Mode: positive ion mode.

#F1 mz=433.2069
83.0497 7 C5H7O+
111.0442 15 C6H7O2+
113.0599 2
127.0754 4 C7H11O2+
129.0546 4 C6H9O3+
155.0701 100
156.0735 11
173.0807 22 C8H13O4+
217.1068 15 C10H17O5+
218.1103 2
261.1325 2
389.1804 8 C18H29O9+ loss of C2H4O
390.1853 2
433.2064 34 C20H33O10+ precursor
Interpretation: [M+H]+ of C20H32O10; best candidate, uncertain: 1,4,7,14,17,20-hexaoxacyclohexacosane-8,13,21,26-tetrone, O=C1CCCCC(=O)OCCOCCOC(=O)CCCCC(=O)OCCOCCO1. Likely class: Carboxylic acids and derivatives. Retention time: 25 s.
Ranked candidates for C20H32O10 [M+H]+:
- 1,4,7,14,17,20-hexaoxacyclohexacosane-8,13,21,26-tetrone, O=C1CCCCC(=O)OCCOCCOC(=O)CCCCC(=O)OCCOCCO1 (0.67)
- none of these (0.33)

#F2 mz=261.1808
85.0288 2
98.9845 5
100.0761 3
111.0444 1
112.0759 2
114.0916 26 C6H12NO+ loss of C6H13NO3
115.0996 2
132.1019 100 C6H14NO2+ loss of C6H11NO2
155.0701 3
158.1175 10 C8H16NO2+ loss of C4H9NO2
159.1213 1
173.0809 1
199.9899 2
261.1806 21 C12H25N2O4+ precursor
Interpretation: Ion formula probably C12H25N2O4+. Retention time: 23 s.

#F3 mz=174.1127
100.0760 33 C5H10NO+ loss of C3H6O2
102.0917 1
111.0444 1
114.0915 25 C6H12NO+ loss of C2H4O2
115.0994 19
116.0707 7 C5H10NO2+ loss of C3H6O
128.1433 2
130.0863 1
130.0974 2
146.0810 2 C6H12NO3+ loss of C2H4
155.0700 1
158.0921 2
159.0763 1
174.1123 100 C8H16NO3+ precursor
Interpretation: Ion C8H16NO3+, likely [M+H]+ of C8H15NO3; structure open. Retention time: 18 s.
Ranked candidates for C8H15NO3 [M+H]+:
- CC(=O)CC(C)NC(C)C(=O)O (0.13)
- none of these (0.87)

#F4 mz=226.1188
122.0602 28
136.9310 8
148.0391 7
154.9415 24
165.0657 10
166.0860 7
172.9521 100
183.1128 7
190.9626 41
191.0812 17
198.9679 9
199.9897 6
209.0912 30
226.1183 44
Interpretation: Losses from the precursor: NH3 to 209.0912, H2O + NH3 to 191.0812. Retention time: 21 s.

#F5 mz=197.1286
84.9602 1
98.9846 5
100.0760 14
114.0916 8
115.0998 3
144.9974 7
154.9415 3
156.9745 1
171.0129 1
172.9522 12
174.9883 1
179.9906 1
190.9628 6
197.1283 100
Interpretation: Ion formula probably C10H17N2O2+. Retention time: 22 s.

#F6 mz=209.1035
130.0651 2
134.0473 2
147.0551 3
149.0708 22 C8H9N2O+ loss of CH4N2O
150.0744 2
160.0630 3
175.0502 18
175.0863 29
176.0535 2
192.0765 100 C9H10N3O2+ loss of NH3
193.0798 12
193.0971 53
194.1000 3
209.1031 9 C9H13N4O2+ precursor
Interpretation: Ion C9H13N4O2+, likely [M+H]+ of C9H12N4O2; structure open. Retention time: 28 s.
Ranked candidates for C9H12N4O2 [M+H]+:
- [3-(carbamoylamino)-4-methylphenyl]urea, Cc1ccc(NC(N)=O)cc1NC(N)=O (0.41)
- [3-(carbamoylamino)-2-methylphenyl]urea, Cc1c(NC(N)=O)cccc1NC(N)=O (0.03)
- none of these (0.56)

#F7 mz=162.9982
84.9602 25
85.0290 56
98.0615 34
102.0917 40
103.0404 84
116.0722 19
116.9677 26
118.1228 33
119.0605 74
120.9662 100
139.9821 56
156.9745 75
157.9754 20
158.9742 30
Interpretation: Reads as inorganic or metal-containing ion. A better scan would help confirm this. Retention time: 18 s.

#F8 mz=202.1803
85.0289 45 C4H5O2+ loss of C7H19N
102.0917 45 C5H12NO+ loss of C6H12O
103.0949 2
116.0709 2 C5H10NO2+ loss of C6H14
120.8785 2
123.1168 2 C9H15+ loss of C2H9NO2
130.1590 8 C8H20N+ loss of C3H4O2
145.0496 8
156.9745 7
174.9851 6
179.9905 21
180.9914 3
198.0011 9
202.1800 100 C11H24NO2+ precursor
Interpretation: [M+H]+ of C11H23NO2; best candidate, uncertain: 4-Hydroxy-1-(2-hydroxyethyl)-2,2,6,6-tetramethylpiperidine, CC1(C)CC(O)CC(C)(C)N1CCO. Retention time: 21 s.
Ranked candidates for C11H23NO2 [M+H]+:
- 4-Hydroxy-1-(2-hydroxyethyl)-2,2,6,6-tetramethylpiperidine, CC1(C)CC(O)CC(C)(C)N1CCO (0.67)
- none of these (0.33)

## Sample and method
Organism or sample type: Homo sapiens
Instrument: Q Exactive
Preparation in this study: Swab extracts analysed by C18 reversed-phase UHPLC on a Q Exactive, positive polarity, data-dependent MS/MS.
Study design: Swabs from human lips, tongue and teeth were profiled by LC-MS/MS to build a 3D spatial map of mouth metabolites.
Material: mouth swab
Method: C18 RP-UHPLC, Q Exactive, positive mode
Dataset: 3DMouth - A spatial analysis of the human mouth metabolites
